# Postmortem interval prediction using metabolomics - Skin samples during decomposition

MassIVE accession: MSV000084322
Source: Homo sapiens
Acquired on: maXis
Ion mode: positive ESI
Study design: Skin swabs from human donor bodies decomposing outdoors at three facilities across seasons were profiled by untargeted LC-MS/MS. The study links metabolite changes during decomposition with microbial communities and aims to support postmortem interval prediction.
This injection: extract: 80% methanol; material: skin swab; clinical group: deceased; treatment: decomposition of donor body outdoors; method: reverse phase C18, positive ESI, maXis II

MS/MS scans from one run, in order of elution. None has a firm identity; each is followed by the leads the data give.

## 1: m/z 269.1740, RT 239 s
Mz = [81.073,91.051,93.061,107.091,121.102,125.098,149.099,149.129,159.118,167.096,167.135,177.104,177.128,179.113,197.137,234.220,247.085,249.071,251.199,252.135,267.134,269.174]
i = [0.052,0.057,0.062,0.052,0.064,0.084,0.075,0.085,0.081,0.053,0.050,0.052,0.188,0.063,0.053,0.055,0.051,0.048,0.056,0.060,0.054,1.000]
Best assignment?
Ion formula probably C15H25O4+.

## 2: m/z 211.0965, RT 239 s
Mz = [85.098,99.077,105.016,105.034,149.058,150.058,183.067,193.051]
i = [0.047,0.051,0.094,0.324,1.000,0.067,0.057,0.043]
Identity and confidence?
[M+H]+ of C11H14O4, probably 2-(2-Hydroxyethoxy)ethyl benzoate, O=C(OCCOCCO)c1ccccc1. Likely class: Benzene and substituted derivatives. A better scan would help confirm this. Confidence 0.76.
Assigned peaks: 149.058 C9H9O2+ loss of C2H6O2 | 105.034 C7H5O+ benzoyl
Chance of each structure for C11H14O4 [M+H]+: 2-(2-Hydroxyethoxy)ethyl benzoate, O=C(OCCOCCO)c1ccccc1 (76%) | none of these (24%)

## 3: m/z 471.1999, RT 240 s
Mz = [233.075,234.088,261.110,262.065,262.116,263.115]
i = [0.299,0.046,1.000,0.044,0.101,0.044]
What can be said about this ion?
C24H32NaO8+; most likely C24H32O8 as [M+Na]+. No structure assigned. Confidence 0.79.
Assigned peaks: 263.115 C11H19O7+

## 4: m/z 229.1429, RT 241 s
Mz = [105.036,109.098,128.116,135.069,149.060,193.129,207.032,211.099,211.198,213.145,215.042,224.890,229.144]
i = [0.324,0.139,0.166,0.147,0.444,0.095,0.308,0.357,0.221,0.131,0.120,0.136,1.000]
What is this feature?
The ion is C12H21O4+. A better scan would help confirm this.

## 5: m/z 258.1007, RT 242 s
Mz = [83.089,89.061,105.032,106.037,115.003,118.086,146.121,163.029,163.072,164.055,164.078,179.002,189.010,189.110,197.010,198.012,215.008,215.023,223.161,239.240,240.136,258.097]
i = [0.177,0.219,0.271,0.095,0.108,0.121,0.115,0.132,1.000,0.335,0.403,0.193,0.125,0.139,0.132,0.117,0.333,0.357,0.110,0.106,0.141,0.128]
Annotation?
Low-mass fragments fit 118.086 C5H12NO2+, 89.061 C4H9O2+. Possible markers: 89.061 (polyethylene glycol unit). No formula scored well. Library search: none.

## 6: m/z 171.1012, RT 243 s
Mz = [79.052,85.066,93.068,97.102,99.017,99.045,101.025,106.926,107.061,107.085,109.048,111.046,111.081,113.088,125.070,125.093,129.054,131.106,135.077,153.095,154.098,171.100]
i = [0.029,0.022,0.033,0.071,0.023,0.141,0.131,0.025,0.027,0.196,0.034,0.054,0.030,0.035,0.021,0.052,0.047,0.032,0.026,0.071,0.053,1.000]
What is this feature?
C9H15O3+; most likely C9H14O3 as [M+H]+. No structure assigned. Confidence 0.84.
Assigned peaks: 171.100 precursor | 129.054 C6H9O3+ loss of C3H6 | 111.081 C7H11O+ loss of C2H4O2 | 107.085 C8H11+ loss of CH2O2 + H2O | 101.025 C4H5O3+ loss of C5H10 | 99.045 C5H7O2+ loss of C4H8O | 97.102 C7H13+ loss of C2H2O3 | 93.068 C7H9+ loss of C2H6O3 | 85.066 C5H9O+ loss of C4H6O2
Chance of each structure for C9H14O3 [M+H]+: 4-methoxy-2-propyl-2,3-dihydropyran-6-one, CCCC1CC(OC)=CC(=O)O1 (10%) | none of these (90%)

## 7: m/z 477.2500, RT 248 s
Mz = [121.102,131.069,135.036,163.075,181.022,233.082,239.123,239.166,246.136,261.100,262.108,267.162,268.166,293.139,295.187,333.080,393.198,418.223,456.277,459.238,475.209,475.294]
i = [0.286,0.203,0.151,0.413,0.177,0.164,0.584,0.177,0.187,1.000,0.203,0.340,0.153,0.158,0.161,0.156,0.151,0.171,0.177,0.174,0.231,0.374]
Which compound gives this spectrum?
The ion is C26H37O8+. A better scan would help confirm this. Much of the strong signal is not assigned to this ion.

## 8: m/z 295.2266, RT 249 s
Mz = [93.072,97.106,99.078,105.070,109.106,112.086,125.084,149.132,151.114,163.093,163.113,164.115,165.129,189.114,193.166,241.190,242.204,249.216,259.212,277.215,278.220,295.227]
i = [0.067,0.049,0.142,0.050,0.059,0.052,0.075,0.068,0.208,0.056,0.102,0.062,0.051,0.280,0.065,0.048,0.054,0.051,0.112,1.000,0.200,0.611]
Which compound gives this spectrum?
C18H31O3+; most likely C18H30O3 as [M+H]+. No structure assigned. Confidence 0.88.
Assigned peaks: 295.227 precursor | 277.215 C18H29O2+ loss of H2O | 165.129 C11H17O+ | 163.113 C11H15O+ | 149.132 C11H17+ | 105.070 C8H9+

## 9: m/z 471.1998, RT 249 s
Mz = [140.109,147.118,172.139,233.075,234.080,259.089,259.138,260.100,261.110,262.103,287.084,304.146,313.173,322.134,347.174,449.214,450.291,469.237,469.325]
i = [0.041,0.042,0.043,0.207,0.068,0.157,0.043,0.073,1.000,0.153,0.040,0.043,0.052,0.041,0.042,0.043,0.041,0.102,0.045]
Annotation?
C24H32NaO8+; most likely C24H32O8 as [M+Na]+. No structure assigned. A better scan would help confirm this. Confidence 0.77.
Assigned peaks: 347.174 C16H27O8+ | 147.118 C11H15+

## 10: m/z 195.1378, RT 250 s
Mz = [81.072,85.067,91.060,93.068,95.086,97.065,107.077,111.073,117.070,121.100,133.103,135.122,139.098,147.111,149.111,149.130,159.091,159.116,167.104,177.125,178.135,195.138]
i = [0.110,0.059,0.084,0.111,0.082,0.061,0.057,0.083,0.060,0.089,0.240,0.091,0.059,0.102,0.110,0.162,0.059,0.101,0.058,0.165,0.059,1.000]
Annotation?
The ion is C12H19O2+.

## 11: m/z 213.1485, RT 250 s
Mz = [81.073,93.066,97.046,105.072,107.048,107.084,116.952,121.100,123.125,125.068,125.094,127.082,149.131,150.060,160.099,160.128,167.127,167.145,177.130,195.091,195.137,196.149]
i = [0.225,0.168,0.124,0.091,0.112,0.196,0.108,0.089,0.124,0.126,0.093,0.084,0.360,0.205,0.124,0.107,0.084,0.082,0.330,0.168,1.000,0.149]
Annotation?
C12H21O3+; most likely C12H20O3 as [M+H]+. No structure assigned.

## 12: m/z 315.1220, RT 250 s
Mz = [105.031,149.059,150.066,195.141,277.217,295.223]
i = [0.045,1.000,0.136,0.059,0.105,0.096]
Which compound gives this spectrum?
Tentatively Diethylene glycol dibenzoate, O=C(OCCOCCOC(=O)c1ccccc1)c1ccccc1 or a related isomer (C18H18O5, [M+H]+). Confidence 0.57.
Assigned peaks: 149.059 C9H9O2+
Chance of each structure for C18H18O5 [M+H]+: Diethylene glycol dibenzoate, O=C(OCCOCCOC(=O)c1ccccc1)c1ccccc1 (43%) | none of these (57%)

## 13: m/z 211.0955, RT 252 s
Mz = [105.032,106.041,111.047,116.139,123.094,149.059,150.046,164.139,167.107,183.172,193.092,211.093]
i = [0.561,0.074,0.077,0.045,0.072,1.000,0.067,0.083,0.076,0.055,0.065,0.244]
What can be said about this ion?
[M+H]+ of C11H14O4, probably 2-(2-Hydroxyethoxy)ethyl benzoate, O=C(OCCOCCO)c1ccccc1. Likely class: Benzene and substituted derivatives. Confidence 0.73.
Assigned peaks: 167.107 C10H15O2+ loss of CO2 | 149.059 C9H9O2+ loss of C2H6O2 | 105.032 C7H5O+ benzoyl
Chance of each structure for C11H14O4 [M+H]+: 2-(2-Hydroxyethoxy)ethyl benzoate, O=C(OCCOCCO)c1ccccc1 (73%) | none of these (27%)

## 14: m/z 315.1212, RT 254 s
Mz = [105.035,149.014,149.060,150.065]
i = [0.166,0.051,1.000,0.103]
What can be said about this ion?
[M+H]+ of C18H18O5, probably Diethylene glycol dibenzoate, O=C(OCCOCCOC(=O)c1ccccc1)c1ccccc1. A better scan would help confirm this. Confidence 0.87.
Assigned peaks: 149.060 C9H9O2+ | 105.035 C7H5O+ benzoyl
Chance of each structure for C18H18O5 [M+H]+: Diethylene glycol dibenzoate, O=C(OCCOCCOC(=O)c1ccccc1)c1ccccc1 (87%) | none of these (13%)

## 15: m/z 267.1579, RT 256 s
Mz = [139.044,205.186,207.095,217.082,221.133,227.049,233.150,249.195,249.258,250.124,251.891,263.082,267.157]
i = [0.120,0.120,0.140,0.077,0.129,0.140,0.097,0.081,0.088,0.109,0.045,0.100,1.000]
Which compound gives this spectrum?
Ion formula probably C15H23O4+. A better scan would help confirm this.

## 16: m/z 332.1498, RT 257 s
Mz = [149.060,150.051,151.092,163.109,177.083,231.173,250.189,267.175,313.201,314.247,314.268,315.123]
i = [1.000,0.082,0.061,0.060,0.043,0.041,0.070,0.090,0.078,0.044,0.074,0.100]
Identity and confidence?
Ion formula probably C18H22NO5+. Confidence 0.59.
Assigned peaks: 315.123 C18H19O5+ loss of NH3 | 149.060 C9H9O2+

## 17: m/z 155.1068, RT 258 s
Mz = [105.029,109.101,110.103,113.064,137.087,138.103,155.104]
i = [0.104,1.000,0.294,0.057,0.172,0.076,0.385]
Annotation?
Ion formula probably C9H15O2+. Confidence 0.67.
Assigned peaks: 109.101 C8H13+ loss of CH2O2

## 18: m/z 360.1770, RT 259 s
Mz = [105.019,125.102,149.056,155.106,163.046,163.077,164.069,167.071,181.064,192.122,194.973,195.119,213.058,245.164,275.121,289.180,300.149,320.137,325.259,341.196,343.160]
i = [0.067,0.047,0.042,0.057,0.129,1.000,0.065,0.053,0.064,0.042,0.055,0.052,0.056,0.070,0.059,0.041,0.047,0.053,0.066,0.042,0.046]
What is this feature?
The ion is C20H26NO5+. A better scan would help confirm this. Confidence 0.94.
Assigned peaks: 289.180 C18H25O3+ loss of C2HNO2 | 195.119 C15H15+ | 192.122 C8H18NO4+ | 181.064 C13H9O+ | 167.071 C9H11O3+ | 164.069 C9H10NO2+ | 163.077 C10H11O2+ | 155.106 C9H15O2+ | 105.019 C3H5O4+

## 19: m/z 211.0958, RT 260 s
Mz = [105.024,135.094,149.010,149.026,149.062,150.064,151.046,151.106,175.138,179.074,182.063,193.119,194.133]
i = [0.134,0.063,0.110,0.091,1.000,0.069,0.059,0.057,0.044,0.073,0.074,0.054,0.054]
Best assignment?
The ion is C11H15O4+. A better scan would help confirm this. Much of the strong signal is not assigned to this ion.

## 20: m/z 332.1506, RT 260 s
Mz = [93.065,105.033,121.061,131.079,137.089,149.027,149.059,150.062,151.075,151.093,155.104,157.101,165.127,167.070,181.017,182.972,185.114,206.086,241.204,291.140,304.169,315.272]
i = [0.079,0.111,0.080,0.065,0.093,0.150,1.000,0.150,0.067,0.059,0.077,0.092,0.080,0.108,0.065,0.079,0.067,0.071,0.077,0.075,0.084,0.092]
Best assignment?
Ion formula probably C18H22NO5+. Confidence 0.57.
Assigned peaks: 167.070 C9H11O3+ | 165.127 C11H17O+ | 157.101 C12H13+ | 151.075 C9H11O2+ | 149.059 C9H9O2+ | 105.033 C7H5O+

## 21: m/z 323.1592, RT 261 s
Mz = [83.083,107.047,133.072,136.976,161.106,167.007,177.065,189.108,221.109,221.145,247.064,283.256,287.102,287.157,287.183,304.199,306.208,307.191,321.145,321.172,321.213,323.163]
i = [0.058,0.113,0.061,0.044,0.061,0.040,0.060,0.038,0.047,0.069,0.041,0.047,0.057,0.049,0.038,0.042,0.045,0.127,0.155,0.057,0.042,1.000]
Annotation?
Precursor loses HCl to 287.183, C6H10O5 to 161.106. No formula scored well. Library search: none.

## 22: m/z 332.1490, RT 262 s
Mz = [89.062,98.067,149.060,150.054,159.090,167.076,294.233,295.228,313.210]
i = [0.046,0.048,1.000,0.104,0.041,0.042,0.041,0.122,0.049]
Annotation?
Ion formula probably C18H22NO5+. Confidence 0.82.
Assigned peaks: 150.054 C8H8NO2+ | 149.060 C9H9O2+
